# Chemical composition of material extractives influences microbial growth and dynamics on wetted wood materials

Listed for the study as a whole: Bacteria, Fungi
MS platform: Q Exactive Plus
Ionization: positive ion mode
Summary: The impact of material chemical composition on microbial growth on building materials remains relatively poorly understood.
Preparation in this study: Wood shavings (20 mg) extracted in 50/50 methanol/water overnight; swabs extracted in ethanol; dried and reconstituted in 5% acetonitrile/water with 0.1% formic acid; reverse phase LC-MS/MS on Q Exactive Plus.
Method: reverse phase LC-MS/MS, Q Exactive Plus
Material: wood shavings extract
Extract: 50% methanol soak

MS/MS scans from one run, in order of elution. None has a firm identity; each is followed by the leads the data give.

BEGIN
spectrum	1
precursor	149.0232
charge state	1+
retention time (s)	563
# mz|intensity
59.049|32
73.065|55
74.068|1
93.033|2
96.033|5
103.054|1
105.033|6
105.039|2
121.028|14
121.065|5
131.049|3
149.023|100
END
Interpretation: Mass differences fit CO to 121.028, CO2 to 105.033. Tentative composition C8H5O3+. This scan alone may not settle the call.

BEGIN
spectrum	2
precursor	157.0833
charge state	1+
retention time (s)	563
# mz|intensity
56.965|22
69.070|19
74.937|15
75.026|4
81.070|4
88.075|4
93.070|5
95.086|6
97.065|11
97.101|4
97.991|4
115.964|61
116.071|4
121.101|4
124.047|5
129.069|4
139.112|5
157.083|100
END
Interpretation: Tentative composition C6H14NaO3+. This scan alone may not settle the call.

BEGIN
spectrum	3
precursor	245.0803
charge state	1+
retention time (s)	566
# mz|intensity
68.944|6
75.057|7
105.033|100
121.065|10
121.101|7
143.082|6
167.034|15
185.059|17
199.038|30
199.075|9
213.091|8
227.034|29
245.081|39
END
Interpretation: Mass differences fit C2H6O to 199.038, C2H4O2 to 185.059, C6H6 to 167.034. Tentative composition C14H13O4+. (p = 0.69)

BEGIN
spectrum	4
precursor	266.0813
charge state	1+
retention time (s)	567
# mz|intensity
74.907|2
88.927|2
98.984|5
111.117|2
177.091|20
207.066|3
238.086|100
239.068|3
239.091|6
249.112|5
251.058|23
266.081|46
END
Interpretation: Mass differences fit CO to 238.086. Tentative composition C16H12NO3+. (p = 0.61)

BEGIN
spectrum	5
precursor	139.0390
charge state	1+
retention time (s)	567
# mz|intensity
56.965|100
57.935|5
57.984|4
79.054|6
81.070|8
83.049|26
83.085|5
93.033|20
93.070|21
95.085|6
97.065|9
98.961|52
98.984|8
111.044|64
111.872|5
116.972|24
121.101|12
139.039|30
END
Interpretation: Mass differences fit CO to 111.044, CH2O2 to 93.033. Ion formula C7H7O3+; adduct and structure open. Some main peaks are unassigned, so the spectrum may be mixed.

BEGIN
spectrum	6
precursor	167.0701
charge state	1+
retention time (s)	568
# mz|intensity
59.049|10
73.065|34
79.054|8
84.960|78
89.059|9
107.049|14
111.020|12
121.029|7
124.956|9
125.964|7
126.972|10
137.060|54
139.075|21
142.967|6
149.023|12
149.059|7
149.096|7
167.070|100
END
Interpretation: Mass differences fit CO to 139.075, CH2O to 137.060, C2H4O2 to 107.049. Ion C9H11O3+, likely [M+H]+ of C9H10O3; structure open.

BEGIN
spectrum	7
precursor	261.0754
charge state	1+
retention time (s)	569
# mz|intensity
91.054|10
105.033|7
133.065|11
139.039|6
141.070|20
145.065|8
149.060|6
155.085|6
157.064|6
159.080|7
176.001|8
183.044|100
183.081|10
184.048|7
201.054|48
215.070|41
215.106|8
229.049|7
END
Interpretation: Mass differences fit CH2O2 to 215.070, C2H4O2 to 201.054. Tentative composition C14H13O5+. (p = 0.87)

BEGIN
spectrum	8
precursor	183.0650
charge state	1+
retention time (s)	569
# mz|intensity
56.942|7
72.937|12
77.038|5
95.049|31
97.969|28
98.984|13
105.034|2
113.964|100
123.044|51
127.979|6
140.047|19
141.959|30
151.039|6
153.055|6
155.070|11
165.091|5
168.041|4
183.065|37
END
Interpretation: Mass differences fit CO to 155.070, C2H4O2 to 123.044. Ion C9H11O4+, likely [M+H]+ of C9H10O4; structure open. Some main peaks are unassigned, so the spectrum may be mixed.

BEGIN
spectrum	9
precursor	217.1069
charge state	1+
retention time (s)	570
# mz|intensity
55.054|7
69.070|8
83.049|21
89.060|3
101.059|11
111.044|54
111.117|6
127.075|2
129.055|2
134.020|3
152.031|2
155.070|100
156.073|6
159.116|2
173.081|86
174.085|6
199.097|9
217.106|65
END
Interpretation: [M+H]+ of C10H16O5; best candidate, uncertain: Lactone G (AA-DEG), O=C1CCCCC(=O)OCCOCCO1. (p = 0.66).
Chance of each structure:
- Lactone G (AA-DEG), O=C1CCCCC(=O)OCCOCCO1 as [M+H]+, p=0.66
- bis(2-hydroxyethyl) hexanedioate, O=C(CCCCC(=O)OCCO)OCCO as [M+H-H2O]+, p=0.07
- 6-[2-(2-hydroxyethoxy)ethoxy]-6-oxohexanoic acid, O=C(O)CCCCC(=O)OCCOCCO as [M+H-H2O]+, p=0.06
- other, p=0.21

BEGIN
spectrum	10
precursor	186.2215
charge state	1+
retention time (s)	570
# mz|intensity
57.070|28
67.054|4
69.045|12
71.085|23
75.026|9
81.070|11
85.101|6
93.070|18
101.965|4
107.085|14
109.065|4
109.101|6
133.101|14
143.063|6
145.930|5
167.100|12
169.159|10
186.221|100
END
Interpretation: Tentative composition C12H28N+.

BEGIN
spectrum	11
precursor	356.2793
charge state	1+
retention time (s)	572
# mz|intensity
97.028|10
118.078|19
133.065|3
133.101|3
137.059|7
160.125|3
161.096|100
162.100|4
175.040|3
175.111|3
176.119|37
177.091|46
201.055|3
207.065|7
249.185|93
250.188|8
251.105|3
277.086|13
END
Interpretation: [M+NH4]+ of C20H34O4; best candidate, uncertain: 1,4-bis(2-tert-butylperoxypropan-2-yl)benzene, CC(C)(C)OOC(C)(C)c1ccc(C(C)(C)OOC(C)(C)C)cc1. (p = 0.56).
Chance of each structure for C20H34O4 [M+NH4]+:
- 1,4-bis(2-tert-butylperoxypropan-2-yl)benzene, CC(C)(C)OOC(C)(C)c1ccc(C(C)(C)OOC(C)(C)C)cc1, p=0.56
- other, p=0.44

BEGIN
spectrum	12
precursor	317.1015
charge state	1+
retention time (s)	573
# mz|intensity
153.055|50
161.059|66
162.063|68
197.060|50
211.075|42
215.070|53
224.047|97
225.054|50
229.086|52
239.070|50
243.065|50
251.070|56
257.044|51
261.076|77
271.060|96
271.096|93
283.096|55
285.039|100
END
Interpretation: Mass differences fit CH2O2 to 271.096, C2H6O to 271.060. Ion C17H17O6+, likely [M+H]+ of C17H16O6; structure open. (p = 0.75).
Chance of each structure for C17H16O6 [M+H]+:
- Pendulone, COC1=C(OC)C(=O)C(C2COc3cc(O)ccc3C2)=CC1=O, p=0.09
- COC(=O)CC1CC2=C(C(=O)c3c(O)cccc3C2=O)C(C)O1, p=0.03
- other, p=0.88

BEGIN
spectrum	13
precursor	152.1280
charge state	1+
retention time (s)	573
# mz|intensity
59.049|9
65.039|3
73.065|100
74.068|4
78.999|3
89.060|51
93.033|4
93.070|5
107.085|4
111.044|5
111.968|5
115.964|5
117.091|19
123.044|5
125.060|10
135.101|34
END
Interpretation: Mass differences fit NH3 to 135.101, H2O + NH3 to 117.091. [M+NH4]+ of C6H14O3; best candidate, uncertain: 2-(2-Ethoxyethoxy)ethanol, CCOCCOCCO. Class: Organooxygen compounds. (p = 0.50).
Chance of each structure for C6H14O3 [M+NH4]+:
- 2-(2-Ethoxyethoxy)ethanol, CCOCCOCCO, p=0.50
- other, p=0.50

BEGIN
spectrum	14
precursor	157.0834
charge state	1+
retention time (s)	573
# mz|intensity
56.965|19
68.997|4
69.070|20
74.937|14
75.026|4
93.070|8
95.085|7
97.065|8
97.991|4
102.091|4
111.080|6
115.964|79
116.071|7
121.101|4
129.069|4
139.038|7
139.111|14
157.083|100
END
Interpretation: Ion formula C6H14NaO3+; adduct and structure open. Another ion of the same compound would help confirm this. Some main peaks are unassigned, so the spectrum may be mixed.

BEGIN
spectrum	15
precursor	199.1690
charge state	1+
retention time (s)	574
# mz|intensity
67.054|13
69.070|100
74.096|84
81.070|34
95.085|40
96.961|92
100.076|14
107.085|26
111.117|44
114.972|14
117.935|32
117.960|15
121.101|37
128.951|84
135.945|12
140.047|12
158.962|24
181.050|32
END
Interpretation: Ion C12H23O2+, likely [M+H]+ of C12H22O2; structure open. Some main peaks are unassigned, so the spectrum may be mixed.

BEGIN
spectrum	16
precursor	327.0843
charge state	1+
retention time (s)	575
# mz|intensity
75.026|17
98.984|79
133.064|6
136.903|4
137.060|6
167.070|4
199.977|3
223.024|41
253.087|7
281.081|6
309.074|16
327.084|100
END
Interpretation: Mass differences fit H2O to 309.074. Tentative composition C18H15O6+. This scan alone may not settle the call.

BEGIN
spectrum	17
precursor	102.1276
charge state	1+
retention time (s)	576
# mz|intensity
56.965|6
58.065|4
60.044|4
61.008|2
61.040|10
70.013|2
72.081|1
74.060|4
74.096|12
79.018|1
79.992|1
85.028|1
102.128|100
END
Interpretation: Mass differences fit C2H4 to 74.096. [M+H]+ of C6H15N; best candidate, uncertain: Triethylamine, CCN(CC)CC.

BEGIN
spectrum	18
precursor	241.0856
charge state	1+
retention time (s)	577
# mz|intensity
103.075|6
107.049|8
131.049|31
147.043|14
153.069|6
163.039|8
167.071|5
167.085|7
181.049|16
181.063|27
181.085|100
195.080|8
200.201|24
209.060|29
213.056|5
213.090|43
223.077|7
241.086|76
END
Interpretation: Mass differences fit CO to 213.090, CH4O to 209.060, C2H4O2 to 181.063. Ion formula C15H13O3+; adduct and structure open. (p = 0.94)

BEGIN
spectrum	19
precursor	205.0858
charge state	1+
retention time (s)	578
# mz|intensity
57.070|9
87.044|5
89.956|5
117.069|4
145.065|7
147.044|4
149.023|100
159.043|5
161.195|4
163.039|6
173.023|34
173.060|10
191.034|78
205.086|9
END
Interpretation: Mass differences fit C4H8 to 149.023. Tentative composition C12H13O3+.

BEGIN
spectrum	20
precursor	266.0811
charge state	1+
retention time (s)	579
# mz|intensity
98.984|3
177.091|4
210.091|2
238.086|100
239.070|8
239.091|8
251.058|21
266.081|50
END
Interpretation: Mass differences fit CO to 238.086. Tentative composition C16H12NO3+. (p = 0.61)

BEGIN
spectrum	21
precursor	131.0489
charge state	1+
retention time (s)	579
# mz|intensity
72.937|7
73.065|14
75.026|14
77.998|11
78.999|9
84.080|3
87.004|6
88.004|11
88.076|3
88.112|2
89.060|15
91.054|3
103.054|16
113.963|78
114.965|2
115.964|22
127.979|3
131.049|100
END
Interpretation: Mass differences fit CO to 103.054. Tentative composition C9H7O+. This scan alone may not settle the call. Some main peaks are unassigned, so the spectrum may be mixed.

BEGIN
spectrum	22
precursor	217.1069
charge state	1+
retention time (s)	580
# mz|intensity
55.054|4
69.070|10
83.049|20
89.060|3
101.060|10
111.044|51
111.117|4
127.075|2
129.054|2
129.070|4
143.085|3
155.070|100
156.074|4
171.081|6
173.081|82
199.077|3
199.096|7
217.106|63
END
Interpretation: [M+H]+ of C10H16O5; best candidate, uncertain: Lactone G (AA-DEG), O=C1CCCCC(=O)OCCOCCO1. (p = 0.66).
Chance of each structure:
- Lactone G (AA-DEG), O=C1CCCCC(=O)OCCOCCO1 as [M+H]+, p=0.66
- bis(2-hydroxyethyl) hexanedioate, O=C(CCCCC(=O)OCCO)OCCO as [M+H-H2O]+, p=0.07
- 6-[2-(2-hydroxyethoxy)ethoxy]-6-oxohexanoic acid, O=C(O)CCCCC(=O)OCCOCCO as [M+H-H2O]+, p=0.06
- other, p=0.21

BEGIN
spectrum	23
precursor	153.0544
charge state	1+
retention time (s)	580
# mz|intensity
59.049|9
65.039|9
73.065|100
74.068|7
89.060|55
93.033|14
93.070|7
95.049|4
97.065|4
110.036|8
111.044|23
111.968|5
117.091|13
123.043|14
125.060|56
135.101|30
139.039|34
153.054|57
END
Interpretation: Mass differences fit CO to 125.060, CH2O to 123.043, C2H2O to 111.044, C2H4O2 to 93.033. Ion formula C8H9O3+; adduct and structure open.

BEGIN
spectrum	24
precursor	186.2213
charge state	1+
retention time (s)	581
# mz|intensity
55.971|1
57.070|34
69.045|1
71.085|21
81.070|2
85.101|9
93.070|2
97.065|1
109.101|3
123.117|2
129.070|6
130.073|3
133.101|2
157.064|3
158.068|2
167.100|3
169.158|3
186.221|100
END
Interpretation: Tentative composition C12H28N+. This scan alone may not settle the call. (p = 0.80)

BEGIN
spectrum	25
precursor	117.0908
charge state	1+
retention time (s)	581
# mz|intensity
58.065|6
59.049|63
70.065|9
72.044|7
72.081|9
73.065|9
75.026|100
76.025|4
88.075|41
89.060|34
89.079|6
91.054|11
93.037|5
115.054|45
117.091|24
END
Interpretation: Mass differences fit C2H4 to 89.060. Tentative composition C6H13O2+.
